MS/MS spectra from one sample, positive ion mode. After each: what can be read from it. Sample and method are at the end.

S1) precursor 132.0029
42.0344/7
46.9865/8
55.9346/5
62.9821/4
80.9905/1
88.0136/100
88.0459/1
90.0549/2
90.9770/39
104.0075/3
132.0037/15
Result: Reads as salt cluster ion (C3H4NO2Na2+). A better scan would help confirm this. Estimated probability 0.95. Elutes at 2.0 min.

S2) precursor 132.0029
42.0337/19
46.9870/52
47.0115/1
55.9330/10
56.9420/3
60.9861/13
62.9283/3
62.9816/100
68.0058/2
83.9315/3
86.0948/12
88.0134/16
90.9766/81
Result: Reads as inorganic or metal-containing ion. Estimated probability 0.80. Elutes at 2.0 min.

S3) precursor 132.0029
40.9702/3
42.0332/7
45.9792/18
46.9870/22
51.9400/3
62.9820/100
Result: Reads as inorganic or metal-containing ion. Estimated probability 0.80. Elutes at 2.0 min.

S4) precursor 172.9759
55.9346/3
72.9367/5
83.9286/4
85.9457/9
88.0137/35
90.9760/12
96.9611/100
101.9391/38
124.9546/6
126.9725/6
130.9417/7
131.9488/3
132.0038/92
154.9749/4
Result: Reads as inorganic or metal-containing ion. Estimated probability 0.80. Elutes at 2.0 min.

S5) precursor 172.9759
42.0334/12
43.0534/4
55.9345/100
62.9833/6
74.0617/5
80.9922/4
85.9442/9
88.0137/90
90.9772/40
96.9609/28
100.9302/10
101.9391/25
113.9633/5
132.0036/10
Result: Reads as inorganic or metal-containing ion. Estimated probability 0.80. Elutes at 2.0 min.

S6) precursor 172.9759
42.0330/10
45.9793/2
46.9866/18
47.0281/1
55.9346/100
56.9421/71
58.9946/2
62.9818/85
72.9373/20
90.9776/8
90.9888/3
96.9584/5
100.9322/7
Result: Reads as inorganic or metal-containing ion. Estimated probability 0.80. Elutes at 2.0 min.

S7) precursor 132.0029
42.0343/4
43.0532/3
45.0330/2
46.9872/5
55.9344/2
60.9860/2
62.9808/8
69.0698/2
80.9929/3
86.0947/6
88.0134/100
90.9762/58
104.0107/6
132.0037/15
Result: Reads as salt cluster ion (C3H4NO2Na2+). A better scan would help confirm this. Estimated probability 0.95. Elutes at 2.0 min.

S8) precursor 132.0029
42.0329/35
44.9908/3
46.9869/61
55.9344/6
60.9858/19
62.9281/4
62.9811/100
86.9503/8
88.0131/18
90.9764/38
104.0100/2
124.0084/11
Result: Reads as inorganic or metal-containing ion. Estimated probability 0.80. Elutes at 2.0 min.

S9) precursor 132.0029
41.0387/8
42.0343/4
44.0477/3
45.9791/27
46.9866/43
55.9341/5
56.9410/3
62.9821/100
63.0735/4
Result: Reads as inorganic or metal-containing ion. Estimated probability 0.80. Elutes at 2.0 min.

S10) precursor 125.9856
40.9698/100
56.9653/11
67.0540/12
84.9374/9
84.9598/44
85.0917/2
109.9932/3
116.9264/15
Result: Reads as inorganic or metal-containing ion. Estimated probability 0.80. Elutes at 2.0 min.

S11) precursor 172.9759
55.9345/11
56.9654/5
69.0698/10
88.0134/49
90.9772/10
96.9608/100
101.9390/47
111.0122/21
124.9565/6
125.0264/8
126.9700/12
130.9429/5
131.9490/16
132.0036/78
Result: Reads as inorganic or metal-containing ion. Estimated probability 0.80. Elutes at 2.0 min.

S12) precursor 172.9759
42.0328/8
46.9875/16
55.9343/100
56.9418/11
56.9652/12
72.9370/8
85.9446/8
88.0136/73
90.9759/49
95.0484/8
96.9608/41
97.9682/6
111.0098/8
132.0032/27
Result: Reads as inorganic or metal-containing ion. Estimated probability 0.80. Elutes at 2.0 min.

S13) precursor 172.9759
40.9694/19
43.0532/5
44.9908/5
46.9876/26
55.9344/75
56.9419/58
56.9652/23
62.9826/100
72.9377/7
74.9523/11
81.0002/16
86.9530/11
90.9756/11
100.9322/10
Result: Reads as inorganic or metal-containing ion. Estimated probability 0.80. Elutes at 2.0 min.

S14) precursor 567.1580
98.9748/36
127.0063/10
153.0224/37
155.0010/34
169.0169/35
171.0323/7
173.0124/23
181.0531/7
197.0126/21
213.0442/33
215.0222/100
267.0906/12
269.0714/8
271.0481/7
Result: Tentative formulas, best first: C19H37O15P2+ (score 0.12, explains 97%). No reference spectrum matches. Elutes at 2.1 min.

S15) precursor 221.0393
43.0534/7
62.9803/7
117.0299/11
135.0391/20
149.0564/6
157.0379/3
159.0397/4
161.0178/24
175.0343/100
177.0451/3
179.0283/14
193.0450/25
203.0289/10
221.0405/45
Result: Neutral losses: CO to 193.0450, CH2O2 to 175.0343, C2H4O2 to 161.0178, C3H2O3 to 135.0391. Tentative formulas, best first: C6H9N2O7+ (score 0.88, explains 67%). The first would be C6H8N2O7 as [M+H]+. Under C6H9N2O7+: fragment formulas: 203.0289 C6H7N2O6+, 193.0450 C5H9N2O6+, 175.0343 C5H7N2O5+, 149.0564 C4H9N2O4+, 135.0391 C3H7N2O4+, 117.0299 C3H5N2O3+, 43.0534 C3H7+. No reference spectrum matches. Elutes at 2.1 min.

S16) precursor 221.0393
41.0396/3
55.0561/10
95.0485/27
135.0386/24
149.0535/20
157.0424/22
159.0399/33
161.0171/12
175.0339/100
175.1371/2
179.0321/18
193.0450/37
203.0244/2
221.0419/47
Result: Neutral losses: CO to 193.0450, CH2O2 to 175.0339, C3H2O3 to 135.0386. Tentative formulas, best first: C6H9N2O7+ (score 0.83, explains 51%); C8H14O3PS+ (score 0.14, explains 74%). The first would be C6H8N2O7 as [M+H]+. Under C6H9N2O7+: assigned ions: 193.0450 C5H9N2O6+, 175.0339 C5H7N2O5+, 159.0399 C5H7N2O4+. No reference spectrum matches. Elutes at 2.1 min.

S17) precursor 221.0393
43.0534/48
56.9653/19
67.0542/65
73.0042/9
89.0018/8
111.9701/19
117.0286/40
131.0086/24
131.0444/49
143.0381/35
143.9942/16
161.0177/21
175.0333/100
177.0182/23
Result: Neutral losses: CH2O2 to 175.0333, C2H4O2 to 161.0177. By mass alone: 67.0542 C5H7+, 43.0534 C3H7+. Formula: undetermined. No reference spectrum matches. Elutes at 2.1 min.

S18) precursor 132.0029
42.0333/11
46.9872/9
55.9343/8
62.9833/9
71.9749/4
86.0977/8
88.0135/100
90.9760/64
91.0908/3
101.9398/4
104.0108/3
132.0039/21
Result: Reads as salt cluster ion (C3H4NO2Na2+). A better scan would help confirm this. Estimated probability 0.95. Elutes at 2.1 min.

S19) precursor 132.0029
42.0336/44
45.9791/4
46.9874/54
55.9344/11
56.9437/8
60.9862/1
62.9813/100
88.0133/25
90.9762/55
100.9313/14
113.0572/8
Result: Reads as inorganic or metal-containing ion. Estimated probability 0.80. Elutes at 2.1 min.

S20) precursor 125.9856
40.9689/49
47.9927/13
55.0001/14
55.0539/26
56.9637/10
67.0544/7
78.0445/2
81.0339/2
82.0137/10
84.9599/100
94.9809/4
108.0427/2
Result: Reads as inorganic or metal-containing ion. Estimated probability 0.80. Elutes at 2.1 min.

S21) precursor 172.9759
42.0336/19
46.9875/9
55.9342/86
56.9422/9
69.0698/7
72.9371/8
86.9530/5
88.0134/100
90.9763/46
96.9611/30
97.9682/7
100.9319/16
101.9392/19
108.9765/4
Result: Reads as inorganic or metal-containing ion. Estimated probability 0.80. Elutes at 2.1 min.

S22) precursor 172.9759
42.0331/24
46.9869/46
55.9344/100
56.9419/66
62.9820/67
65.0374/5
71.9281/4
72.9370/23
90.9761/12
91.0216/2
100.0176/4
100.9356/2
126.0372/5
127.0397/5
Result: Reads as inorganic or metal-containing ion. Estimated probability 0.80. Elutes at 2.1 min.

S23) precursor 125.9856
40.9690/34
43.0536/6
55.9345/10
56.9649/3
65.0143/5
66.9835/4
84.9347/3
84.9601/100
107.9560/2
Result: Reads as inorganic or metal-containing ion. Estimated probability 0.80. Elutes at 2.2 min.

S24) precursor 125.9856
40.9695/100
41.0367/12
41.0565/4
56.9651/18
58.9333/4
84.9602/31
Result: Reads as inorganic or metal-containing ion. Estimated probability 0.80. Elutes at 2.2 min.

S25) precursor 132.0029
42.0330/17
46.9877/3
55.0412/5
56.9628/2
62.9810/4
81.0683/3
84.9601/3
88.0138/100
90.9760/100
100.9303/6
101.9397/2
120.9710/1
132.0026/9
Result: Reads as salt cluster ion (C3H4NO2Na2+). A better scan would help confirm this. Estimated probability 0.95. Elutes at 2.2 min.

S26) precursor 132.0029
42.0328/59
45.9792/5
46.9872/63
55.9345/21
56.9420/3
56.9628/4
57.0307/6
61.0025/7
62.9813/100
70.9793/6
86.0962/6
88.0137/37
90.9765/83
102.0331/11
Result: Reads as inorganic or metal-containing ion. Estimated probability 0.80. Elutes at 2.2 min.

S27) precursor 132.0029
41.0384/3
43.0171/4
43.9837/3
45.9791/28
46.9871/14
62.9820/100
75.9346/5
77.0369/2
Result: Reads as inorganic or metal-containing ion. Estimated probability 0.80. Elutes at 2.2 min.

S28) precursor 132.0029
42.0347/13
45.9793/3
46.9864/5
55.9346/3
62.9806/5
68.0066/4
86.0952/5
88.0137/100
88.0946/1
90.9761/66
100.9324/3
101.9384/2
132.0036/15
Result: Reads as salt cluster ion (C3H4NO2Na2+). A better scan would help confirm this. Estimated probability 0.95. Elutes at 2.2 min.

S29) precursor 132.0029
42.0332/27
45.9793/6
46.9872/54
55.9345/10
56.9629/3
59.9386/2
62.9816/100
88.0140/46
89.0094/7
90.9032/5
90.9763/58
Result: Reads as inorganic or metal-containing ion. Estimated probability 0.80. Elutes at 2.2 min.

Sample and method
Organism or sample type: Phaeobacter piscinae
Acquired on: 6540 Q-TOF LC/MS
Sample: strain: S26; genotype: wild type; genome: PRJNA266107; time: 72 h
Title: Phaeobacter and mutant time series 17 and 72 hours
